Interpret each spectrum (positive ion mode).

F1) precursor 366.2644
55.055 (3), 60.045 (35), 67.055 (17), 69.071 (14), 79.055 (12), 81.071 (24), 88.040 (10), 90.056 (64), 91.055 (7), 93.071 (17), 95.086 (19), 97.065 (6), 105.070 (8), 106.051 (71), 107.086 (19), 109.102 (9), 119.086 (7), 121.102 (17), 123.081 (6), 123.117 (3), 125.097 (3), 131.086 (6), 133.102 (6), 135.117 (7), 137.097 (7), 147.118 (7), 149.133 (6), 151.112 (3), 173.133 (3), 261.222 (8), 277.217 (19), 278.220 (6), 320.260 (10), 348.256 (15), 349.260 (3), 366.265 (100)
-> Likely formula C21H35NO4 ([M+H]+, ion C21H36NO4+). Class: Carboxylic acids and derivatives. Estimated probability 0.90. It comes off at 17.9 min.
Peak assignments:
366.265: C21H36NO4+ precursor
348.256: C21H34NO3+ (H2O lost)
320.260: C20H34NO2+ (CH2O2 lost)
277.217: C18H29O2+ (C3H7NO2 lost)
261.222: C18H29O+
173.133: C13H17+
151.112: C10H15O+
149.133: C11H17+
147.118: C11H15+
137.097: C9H13O+
135.117: C10H15+
133.102: C10H13+
131.086: C10H11+
125.097: C8H13O+
123.117: C9H15+
123.081: C8H11O+
121.102: C9H13+
119.086: C9H11+
109.102: C8H13+
107.086: C8H11+
106.051: C3H8NO3+
105.070: C8H9+
97.065: C6H9O+
95.086: C7H11+
93.071: C7H9+
91.055: C7H7+
90.056: C3H8NO2+
88.040: C3H6NO2+
81.071: C6H9+
79.055: C6H7+
69.071: C5H9+
67.055: C5H7+
60.045: C2H6NO+
55.055: C4H7+

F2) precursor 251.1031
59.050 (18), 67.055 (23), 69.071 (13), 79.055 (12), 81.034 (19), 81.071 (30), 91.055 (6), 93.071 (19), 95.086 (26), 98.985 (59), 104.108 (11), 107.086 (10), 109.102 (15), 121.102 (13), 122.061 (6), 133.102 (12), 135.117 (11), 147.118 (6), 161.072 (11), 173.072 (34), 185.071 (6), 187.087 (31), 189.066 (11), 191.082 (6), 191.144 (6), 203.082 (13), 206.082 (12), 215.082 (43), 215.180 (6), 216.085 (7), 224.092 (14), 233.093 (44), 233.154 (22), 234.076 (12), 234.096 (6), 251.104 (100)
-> Ion formula probably C12H15N2O4+. Estimated probability 0.55. It comes off at 17.9 min.
Peak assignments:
251.104: C12H15N2O4+ precursor
233.093: C12H13N2O3+ (H2O lost)
224.092: C11H14NO4+ (HCN lost)
215.082: C12H11N2O2+ (2 H2O lost)
206.082: C11H12NO3+ (CH3NO lost)
203.082: C11H11N2O2+ (CH4O2 lost)
191.082: C10H11N2O2+ (C2H4O2 lost)
189.066: C10H9N2O2+ (C2H6O2 lost)
187.087: C11H11N2O+ (CH2O2 + H2O lost)
185.071: C11H9N2O+ (CH6O3 lost)
173.072: C10H9N2O+ (C2H6O3 lost)
161.072: C9H9N2O+ (C3H6O3 lost)
147.118: C11H15+
135.117: C10H15+
133.102: C10H13+
122.061: C7H8NO+
121.102: C9H13+
109.102: C8H13+
107.086: C8H11+
95.086: C7H11+
93.071: C7H9+
91.055: C7H7+
81.071: C6H9+
81.034: C5H5O+
79.055: C6H7+
69.071: C5H9+
67.055: C5H7+
59.050: C3H7O+
Possible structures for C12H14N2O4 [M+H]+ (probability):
10% 2-(furan-2-yl)-5-(2S,3S,4-trihydroxybutyl)pyrazine, OCC(O)C(O)Cc1cnc(-c2ccco2)cn1
10% 2-(furan-2-yl)-6-(2S,3S,4-trihydroxybutyl)pyrazine, OCC(O)C(O)Cc1cncc(-c2ccco2)n1
80% something else

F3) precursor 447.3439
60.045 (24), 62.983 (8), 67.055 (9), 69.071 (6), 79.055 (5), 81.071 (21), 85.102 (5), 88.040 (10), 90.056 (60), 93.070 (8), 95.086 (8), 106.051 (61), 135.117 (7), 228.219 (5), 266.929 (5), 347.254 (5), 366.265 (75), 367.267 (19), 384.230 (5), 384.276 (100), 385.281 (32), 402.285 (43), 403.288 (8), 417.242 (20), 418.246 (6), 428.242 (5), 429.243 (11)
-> Likely formula C23H43NO6 ([M+NH4]+, ion C23H47N2O6+). Estimated probability 0.71. It comes off at 17.9 min.
Peak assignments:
384.276: C21H38NO5+ (C2H9NO lost)
366.265: C21H36NO4+ (C2H11NO2 lost)
135.117: C10H15+
106.051: C3H8NO3+
95.086: C7H11+
93.070: C7H9+
90.056: C3H8NO2+
88.040: C3H6NO2+
85.102: C6H13+
81.071: C6H9+
79.055: C6H7+
69.071: C5H9+
67.055: C5H7+
60.045: C2H6NO+

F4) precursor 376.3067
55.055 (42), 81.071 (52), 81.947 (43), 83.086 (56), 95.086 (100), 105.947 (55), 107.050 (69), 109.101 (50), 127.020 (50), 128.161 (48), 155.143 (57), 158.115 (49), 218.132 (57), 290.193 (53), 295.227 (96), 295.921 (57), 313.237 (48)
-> Ion formula probably C20H42NO5+. It comes off at 17.9 min.

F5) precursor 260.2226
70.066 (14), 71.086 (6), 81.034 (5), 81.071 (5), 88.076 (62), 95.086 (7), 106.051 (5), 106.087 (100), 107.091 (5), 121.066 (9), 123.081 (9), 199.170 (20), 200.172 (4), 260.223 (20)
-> Likely N,N-bis(2-hydroxyethyl)decanamide, CCCCCCCCCC(=O)N(CCO)CCO (C14H29NO3, [M+H]+). Estimated probability 0.75. It comes off at 17.9 min.
Peak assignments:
260.223: C14H30NO3+ precursor
199.170: C12H23O2+ (C2H7NO lost)
123.081: C8H11O+
121.066: C8H9O+
106.087: C4H12NO2+ (*N(CCO)CCO)
106.051: C3H8NO3+
95.086: C7H11+
88.076: C4H10NO+
81.071: C6H9+
81.034: C5H5O+
71.086: C5H11+ (*CCCCC)
70.066: C4H8N+
Possible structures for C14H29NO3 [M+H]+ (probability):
75% N,N-bis(2-hydroxyethyl)decanamide, CCCCCCCCCC(=O)N(CCO)CCO
25% something else

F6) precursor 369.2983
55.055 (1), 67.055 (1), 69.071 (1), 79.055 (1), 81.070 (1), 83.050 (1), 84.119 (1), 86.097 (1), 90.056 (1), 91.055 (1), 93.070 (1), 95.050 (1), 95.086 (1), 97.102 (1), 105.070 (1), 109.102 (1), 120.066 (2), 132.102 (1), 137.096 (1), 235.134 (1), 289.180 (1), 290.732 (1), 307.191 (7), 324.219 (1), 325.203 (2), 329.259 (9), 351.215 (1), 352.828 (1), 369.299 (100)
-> By mass alone: 132.102 C6H14NO2+, 120.066 C4H10NO3+, 109.102 C8H13+, 105.070 C8H9+, 97.102 C7H13+, 95.086 C7H11+, 95.050 C6H7O+, 93.070 C7H9+, 91.055 C7H7+, 90.056 C3H8NO2+, 86.097 C5H12N+, 83.050 C5H7O+, 81.070 C6H9+, 79.055 C6H7+, 69.071 C5H9+, 67.055 C5H7+, 55.055 C4H7+. No confident formula. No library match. It comes off at 17.9 min.

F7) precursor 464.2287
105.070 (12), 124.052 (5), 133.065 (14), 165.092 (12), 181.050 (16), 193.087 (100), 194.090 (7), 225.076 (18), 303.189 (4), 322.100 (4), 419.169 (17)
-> Likely formula C24H30O8 ([M+NH4]+, ion C24H34NO8+). Estimated probability 0.75. It comes off at 17.8 min.
Peak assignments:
193.087: C11H13O3+
181.050: C9H9O4+
165.092: C10H13O2+
133.065: C9H9O+
105.070: C8H9+

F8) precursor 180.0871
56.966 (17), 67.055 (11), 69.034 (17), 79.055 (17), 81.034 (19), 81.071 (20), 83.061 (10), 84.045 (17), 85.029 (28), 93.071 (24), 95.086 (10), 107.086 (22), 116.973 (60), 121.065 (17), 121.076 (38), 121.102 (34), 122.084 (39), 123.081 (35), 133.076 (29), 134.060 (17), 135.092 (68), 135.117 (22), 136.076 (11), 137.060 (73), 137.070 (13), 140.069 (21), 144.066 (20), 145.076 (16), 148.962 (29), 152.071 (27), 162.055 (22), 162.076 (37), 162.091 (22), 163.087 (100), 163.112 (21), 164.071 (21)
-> Likely formula C6H13NO5 ([M+H]+, ion C6H14NO5+). Much of the strong signal is not assigned to this ion. It comes off at 17.9 min.

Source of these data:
Organism or sample type: Cyrtopodium glutiniferum
Acquired on: Q Exactive Plus
Preparation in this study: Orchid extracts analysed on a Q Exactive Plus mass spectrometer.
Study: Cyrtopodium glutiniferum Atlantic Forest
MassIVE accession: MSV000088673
